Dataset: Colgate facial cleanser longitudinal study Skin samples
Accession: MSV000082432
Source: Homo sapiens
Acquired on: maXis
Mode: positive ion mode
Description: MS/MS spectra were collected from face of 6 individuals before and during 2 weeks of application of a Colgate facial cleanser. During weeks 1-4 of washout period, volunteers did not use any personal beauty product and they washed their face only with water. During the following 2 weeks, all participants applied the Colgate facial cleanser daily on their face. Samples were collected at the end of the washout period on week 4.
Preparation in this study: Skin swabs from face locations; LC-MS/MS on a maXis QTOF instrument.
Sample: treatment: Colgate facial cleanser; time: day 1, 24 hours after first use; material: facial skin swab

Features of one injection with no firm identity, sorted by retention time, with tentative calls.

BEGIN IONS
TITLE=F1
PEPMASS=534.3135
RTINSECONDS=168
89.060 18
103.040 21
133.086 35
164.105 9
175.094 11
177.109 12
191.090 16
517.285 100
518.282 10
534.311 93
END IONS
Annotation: Tentative composition C26H45N3NaO7+. Confidence 0.58.
Peak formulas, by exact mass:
  534.311: C26H45N3NaO7+ precursor
  518.282: C25H41N3NaO7+
  517.285: C26H42N2NaO7+
  191.090: C8H15O5+
  164.105: C8H15NNaO+
  103.040: C4H7O3+

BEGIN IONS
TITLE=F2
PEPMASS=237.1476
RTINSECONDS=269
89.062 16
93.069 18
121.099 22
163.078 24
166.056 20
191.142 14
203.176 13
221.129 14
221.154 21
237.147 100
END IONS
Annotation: Tentative composition C14H21O3+.

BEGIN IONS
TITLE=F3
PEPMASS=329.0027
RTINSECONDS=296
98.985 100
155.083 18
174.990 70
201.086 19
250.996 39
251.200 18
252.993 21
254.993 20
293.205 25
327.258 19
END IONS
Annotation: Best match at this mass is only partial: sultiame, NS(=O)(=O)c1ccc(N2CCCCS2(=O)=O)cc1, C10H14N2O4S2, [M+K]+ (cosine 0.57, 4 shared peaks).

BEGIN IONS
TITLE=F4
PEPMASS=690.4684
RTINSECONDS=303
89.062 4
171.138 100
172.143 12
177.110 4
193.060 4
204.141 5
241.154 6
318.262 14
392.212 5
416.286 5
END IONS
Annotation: Tentative composition C32H68NO14+. Another ion of the same compound would help confirm this. Confidence 0.67.
Peak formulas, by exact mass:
  318.262: C17H36NO4+
  171.138: C10H19O2+

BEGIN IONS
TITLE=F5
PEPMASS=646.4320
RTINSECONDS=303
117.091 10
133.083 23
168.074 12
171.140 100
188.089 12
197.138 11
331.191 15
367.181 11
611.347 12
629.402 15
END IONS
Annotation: Composition C30H64NO13+; not identified further. This scan alone may not settle the call. Some main peaks are unassigned, so the spectrum may be mixed.

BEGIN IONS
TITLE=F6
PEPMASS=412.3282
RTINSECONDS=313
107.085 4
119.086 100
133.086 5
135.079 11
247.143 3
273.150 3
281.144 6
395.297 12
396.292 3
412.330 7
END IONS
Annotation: Likely formula C20H42O7 ([M+NH4]+, ion C20H46NO7+). Class: Organooxygen compounds. This scan alone may not settle the call. Confidence 0.86.
Peak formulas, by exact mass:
  412.330: C20H46NO7+ precursor
  395.297: C20H43O7+
  133.086: C6H13O3+
  119.086: C9H11+
  107.085: C8H11+
Possible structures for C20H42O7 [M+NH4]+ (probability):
  CCCCCCCCOCCOCCOCCOCCOCCOCCO (0.38)
  not listed (0.62)
